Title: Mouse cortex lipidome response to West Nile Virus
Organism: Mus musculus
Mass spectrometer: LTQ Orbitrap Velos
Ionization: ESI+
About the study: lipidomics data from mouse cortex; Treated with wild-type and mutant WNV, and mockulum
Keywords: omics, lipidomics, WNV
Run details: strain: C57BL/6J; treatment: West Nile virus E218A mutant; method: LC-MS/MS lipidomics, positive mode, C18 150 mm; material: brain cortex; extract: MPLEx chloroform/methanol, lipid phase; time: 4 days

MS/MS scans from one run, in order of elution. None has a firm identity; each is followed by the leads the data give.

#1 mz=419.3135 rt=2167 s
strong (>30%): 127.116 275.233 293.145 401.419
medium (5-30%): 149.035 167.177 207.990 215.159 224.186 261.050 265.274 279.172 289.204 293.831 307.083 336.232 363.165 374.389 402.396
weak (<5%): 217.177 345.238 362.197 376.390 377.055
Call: Composition C26H43O4+; not identified further. A better scan would help confirm this. Much of the strong signal is not assigned to this ion.

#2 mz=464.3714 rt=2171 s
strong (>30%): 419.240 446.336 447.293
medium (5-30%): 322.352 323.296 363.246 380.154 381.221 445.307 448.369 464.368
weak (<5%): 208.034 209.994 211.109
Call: Composition C28H50NO4+; not identified further. A better scan would help confirm this. Much of the strong signal is not assigned to this ion.

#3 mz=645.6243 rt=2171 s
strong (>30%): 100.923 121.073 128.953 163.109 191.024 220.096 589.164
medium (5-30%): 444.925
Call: Best ion formula, uncertain: C40H82N2NaO2+. Another ion of the same compound would help confirm this.

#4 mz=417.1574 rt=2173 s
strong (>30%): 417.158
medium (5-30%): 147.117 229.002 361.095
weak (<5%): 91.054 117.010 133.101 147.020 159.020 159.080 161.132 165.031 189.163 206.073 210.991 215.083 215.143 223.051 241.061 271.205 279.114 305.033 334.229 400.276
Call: Likely formula C19H30O6P2 ([M+H]+, ion C19H31O6P2+). Confidence 0.81.
Peak formulas, by exact mass: m/z 91.054 C7H7+; m/z 133.101 C10H13+; m/z 147.020 C5H8O3P+; m/z 147.117 C11H15+; m/z 159.020 C6H8O3P+; m/z 159.080 C11H11O+; m/z 161.132 C12H17+; m/z 189.163 C14H21+; m/z 210.991 C5H9O5P2+; m/z 215.083 C10H16O3P+; m/z 215.143 C15H19O+; m/z 223.051 C11H12O3P+; m/z 229.002 C5H11O6P2+; m/z 279.114 C15H20O3P+; m/z 305.033 C11H15O6P2+; m/z 361.095 C15H23O6P2+; m/z 417.158 C19H31O6P2+ precursor
Possible structures for C19H30O6P2 [M+H]+ (probability): CC(C)(C)c1ccc(OP2OCC3(COP(O)OC3)CO2)c(C(C)(C)C)c1, p=50%; something else, p=50%

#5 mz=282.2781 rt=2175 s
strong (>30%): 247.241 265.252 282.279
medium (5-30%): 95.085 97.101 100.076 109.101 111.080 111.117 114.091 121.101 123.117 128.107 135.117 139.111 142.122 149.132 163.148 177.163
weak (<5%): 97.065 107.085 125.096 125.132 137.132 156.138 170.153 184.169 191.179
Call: Tentatively the lipid FA 18:1 amide (C18H35NO, [M+H]+). Confidence 0.53.
Peak formulas, by exact mass: m/z 95.085 C7H11+; m/z 97.065 C6H9O+; m/z 97.101 C7H13+; m/z 100.076 C5H10NO+; m/z 107.085 C8H11+; m/z 109.101 C8H13+; m/z 111.080 C7H11O+; m/z 111.117 C8H15+; m/z 114.091 C6H12NO+; m/z 121.101 C9H13+; m/z 123.117 C9H15+; m/z 125.096 C8H13O+; m/z 125.132 C9H17+; m/z 128.107 C7H14NO+; m/z 135.117 C10H15+; m/z 137.132 C10H17+; m/z 139.111 C9H15O+; m/z 142.122 C8H16NO+; m/z 149.132 C11H17+; m/z 156.138 C9H18NO+; m/z 170.153 C10H20NO+; m/z 184.169 C11H22NO+; m/z 247.241 C18H31+; m/z 265.252 C18H33O+; m/z 282.279 C18H36NO+ precursor

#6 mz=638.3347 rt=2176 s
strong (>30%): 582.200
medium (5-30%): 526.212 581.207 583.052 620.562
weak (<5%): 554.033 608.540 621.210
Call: Best ion formula, uncertain: C33H54NO7P2+. Another ion of the same compound would help confirm this. Much of the strong signal is not assigned to this ion.

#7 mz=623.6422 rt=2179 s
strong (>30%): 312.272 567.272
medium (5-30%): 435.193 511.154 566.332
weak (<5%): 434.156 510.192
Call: Best ion formula, uncertain: C40H83N2O2+. A better scan would help confirm this.

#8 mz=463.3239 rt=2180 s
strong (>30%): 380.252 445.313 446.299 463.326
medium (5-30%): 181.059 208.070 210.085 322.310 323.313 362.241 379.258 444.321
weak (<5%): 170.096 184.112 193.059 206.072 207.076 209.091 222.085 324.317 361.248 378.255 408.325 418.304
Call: Precursor loses NH3 to 446.299. Ranked ion formulas (unconfirmed): C23H44N4NaO4+ 0.62. Top candidate: [M+Na]+ of C23H44N4O4. Under C23H44N4NaO4+: fragments: 446.299 C23H41N3NaO4+, 445.313 C23H42N4NaO3+, 379.258 C21H35N2O4+, 362.241 C18H33N3NaO3+, 361.248 C21H33N2O3+, 322.310 C21H40NO+, 222.085 C8H13N3NaO3+, 210.085 C7H13N3NaO3+, 208.070 C7H11N3NaO3+, 207.076 C10H11N2O3+, 193.059 C7H10N2NaO3+, 184.112 C13H14N+, 181.059 C6H10N2NaO3+, 170.096 C12H12N+.

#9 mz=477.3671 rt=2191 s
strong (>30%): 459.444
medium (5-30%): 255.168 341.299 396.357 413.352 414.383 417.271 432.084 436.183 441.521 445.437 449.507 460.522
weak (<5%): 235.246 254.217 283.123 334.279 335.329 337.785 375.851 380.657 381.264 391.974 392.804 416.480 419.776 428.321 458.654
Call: Best ion formula, uncertain: C28H49N2O4+. A better scan would help confirm this.

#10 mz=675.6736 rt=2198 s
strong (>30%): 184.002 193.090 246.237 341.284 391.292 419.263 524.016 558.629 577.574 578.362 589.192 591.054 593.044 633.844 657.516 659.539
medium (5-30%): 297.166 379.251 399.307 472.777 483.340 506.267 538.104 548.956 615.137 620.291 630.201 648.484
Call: Best ion formula, uncertain: C44H87N2O2+. Another ion of the same compound would help confirm this.

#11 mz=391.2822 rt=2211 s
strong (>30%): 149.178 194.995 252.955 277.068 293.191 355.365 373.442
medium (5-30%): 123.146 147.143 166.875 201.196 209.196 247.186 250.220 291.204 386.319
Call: Best ion formula, uncertain: C24H39O4+. A better scan would help confirm this.

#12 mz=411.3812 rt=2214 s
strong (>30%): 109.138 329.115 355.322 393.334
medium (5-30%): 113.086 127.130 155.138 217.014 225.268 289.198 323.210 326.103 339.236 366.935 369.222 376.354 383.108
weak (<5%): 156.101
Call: Best ion formula, uncertain: C26H51O3+. A better scan would help confirm this.

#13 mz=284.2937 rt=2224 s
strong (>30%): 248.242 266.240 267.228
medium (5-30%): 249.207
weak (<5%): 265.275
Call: Best ion formula, uncertain: C18H38NO+. A better scan would help confirm this. Much of the strong signal is not assigned to this ion.

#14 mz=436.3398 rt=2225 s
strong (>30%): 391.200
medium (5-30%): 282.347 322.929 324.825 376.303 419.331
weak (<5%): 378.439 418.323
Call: Best ion formula, uncertain: C26H46NO4+. A better scan would help confirm this. Much of the strong signal is not assigned to this ion.

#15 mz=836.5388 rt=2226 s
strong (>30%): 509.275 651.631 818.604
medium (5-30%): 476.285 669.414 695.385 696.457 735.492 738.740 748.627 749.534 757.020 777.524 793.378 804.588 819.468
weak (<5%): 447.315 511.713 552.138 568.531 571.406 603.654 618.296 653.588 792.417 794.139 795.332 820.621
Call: Composition C46H79NO10P+; not identified further. A better scan would help confirm this. Much of the strong signal is not assigned to this ion.

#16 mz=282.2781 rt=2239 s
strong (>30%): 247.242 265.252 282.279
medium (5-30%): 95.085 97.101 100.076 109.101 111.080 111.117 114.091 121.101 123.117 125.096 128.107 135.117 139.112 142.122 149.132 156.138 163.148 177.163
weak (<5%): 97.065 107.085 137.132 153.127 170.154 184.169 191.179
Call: Tentatively the lipid FA 18:1 amide (C18H35NO, [M+H]+). Confidence 0.50.
Peak formulas, by exact mass: m/z 95.085 C7H11+; m/z 97.065 C6H9O+; m/z 97.101 C7H13+; m/z 100.076 C5H10NO+; m/z 107.085 C8H11+; m/z 109.101 C8H13+; m/z 111.080 C7H11O+; m/z 111.117 C8H15+; m/z 114.091 C6H12NO+; m/z 121.101 C9H13+; m/z 123.117 C9H15+; m/z 125.096 C8H13O+; m/z 128.107 C7H14NO+; m/z 135.117 C10H15+; m/z 137.132 C10H17+; m/z 139.112 C9H15O+; m/z 142.122 C8H16NO+; m/z 149.132 C11H17+; m/z 153.127 C10H17O+; m/z 156.138 C9H18NO+; m/z 170.154 C10H20NO+; m/z 184.169 C11H22NO+; m/z 247.242 C18H31+; m/z 265.252 C18H33O+; m/z 282.279 C18H36NO+ precursor

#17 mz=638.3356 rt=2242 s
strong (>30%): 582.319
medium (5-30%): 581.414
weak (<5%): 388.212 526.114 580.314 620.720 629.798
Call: Best ion formula, uncertain: C33H54NO7P2+. Another ion of the same compound would help confirm this.

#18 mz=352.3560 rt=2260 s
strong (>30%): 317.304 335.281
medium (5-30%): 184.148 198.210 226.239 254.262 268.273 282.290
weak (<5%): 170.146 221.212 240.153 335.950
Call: Composition C23H46NO+; not identified further. A better scan would help confirm this. Much of the strong signal is not assigned to this ion.

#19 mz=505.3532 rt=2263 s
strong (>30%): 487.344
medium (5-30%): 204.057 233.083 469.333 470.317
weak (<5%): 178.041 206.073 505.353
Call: Precursor loses H2O to 487.344, 2 H2O to 469.333. Ranked ion formulas (unconfirmed): C30H50ClN2O2+ 0.21.
